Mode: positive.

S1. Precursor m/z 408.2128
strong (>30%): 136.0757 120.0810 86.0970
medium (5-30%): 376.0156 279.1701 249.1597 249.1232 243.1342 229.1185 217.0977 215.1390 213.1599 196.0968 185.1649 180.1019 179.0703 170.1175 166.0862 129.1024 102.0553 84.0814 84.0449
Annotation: Ion C20H30N3O6+, likely [M+H]+ of C20H29N3O6; structure open. Likely class: Polypeptides. (p = 0.95). Observed at 297 s.
Peak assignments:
279.1701 C15H23N2O3+
249.1597 C14H21N2O2+
249.1232 C13H17N2O3+
243.1342 C11H19N2O4+
229.1185 C10H17N2O4+
217.0977 C12H13N2O2+
215.1390 C10H19N2O3+
213.1599 C11H21N2O2+
196.0968 C10H14NO3+
185.1649 C10H21N2O+
180.1019 C10H14NO2+
179.0703 C10H11O3+
170.1175 C9H16NO2+
166.0862 C9H12NO2+
136.0757 C8H10NO+
129.1024 C6H13N2O+
120.0810 C8H10N+
102.0553 C4H8NO2+
86.0970 C5H12N+
84.0814 C5H10N+
84.0449 C4H6NO+
Possible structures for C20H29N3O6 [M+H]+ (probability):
Glu-Leu-Phe, CC(C)CC(NC(=O)C(N)CCC(=O)O)C(=O)NC(Cc1ccccc1)C(=O)O: 0.08
Glu-Ile-Phe, CCC(C)C(NC(=O)C(N)CCC(=O)O)C(=O)NC(Cc1ccccc1)C(=O)O: 0.03
something else: 0.89

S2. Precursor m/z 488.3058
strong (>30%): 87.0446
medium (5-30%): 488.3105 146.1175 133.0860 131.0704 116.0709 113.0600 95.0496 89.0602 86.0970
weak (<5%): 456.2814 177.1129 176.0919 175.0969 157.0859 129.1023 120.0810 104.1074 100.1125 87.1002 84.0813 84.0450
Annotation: Tentative composition C21H46NO11+. This spectrum alone may not be enough to confirm it. (p = 0.58). Observed at 300 s.
Peak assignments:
488.3105 C21H46NO11+ precursor
456.2814 C20H42NO10+ (loss of CH4O)
175.0969 C8H15O4+
131.0704 C6H11O3+
113.0600 C6H9O2+
95.0496 C6H7O+
89.0602 C4H9O2+
87.0446 C4H7O2+

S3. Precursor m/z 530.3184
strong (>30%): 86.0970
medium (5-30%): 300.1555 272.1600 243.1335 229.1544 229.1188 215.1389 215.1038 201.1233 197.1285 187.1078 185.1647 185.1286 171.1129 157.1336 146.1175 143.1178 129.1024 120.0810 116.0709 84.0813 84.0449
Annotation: Ion C24H44N5O8+, likely [M+H]+ of C24H43N5O8; structure open. This scan alone may not settle the call. (p = 0.77). Observed at 301 s.
Peak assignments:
300.1555 C13H22N3O5+
272.1600 C12H22N3O4+
243.1335 C11H19N2O4+
229.1544 C11H21N2O3+
229.1188 C10H17N2O4+
215.1389 C10H19N2O3+
215.1038 C9H15N2O4+
201.1233 C9H17N2O3+
197.1285 C10H17N2O2+
187.1078 C8H15N2O3+
185.1647 C10H21N2O+
185.1286 C9H17N2O2+
171.1129 C8H15N2O2+
157.1336 C8H17N2O+
146.1175 C7H16NO2+
143.1178 C7H15N2O+
129.1024 C6H13N2O+
120.0810 C8H10N+
116.0709 C5H10NO2+
86.0970 C5H12N+
84.0813 C5H10N+
84.0449 C4H6NO+

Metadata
Source given for the study: environmental samples
Mass spectrometer: Q Exactive
Study design: Seawater dissolved organic matter from a California red tide event was profiled by LC-MS/MS in positive mode. Samples were acquired with standard data-dependent acquisition and with IODA-guided acquisition, across several sample types and sites with triplicate injections.
Run details: method: IODA acquisition, positive mode; material: seawater dissolved organic matter
Study: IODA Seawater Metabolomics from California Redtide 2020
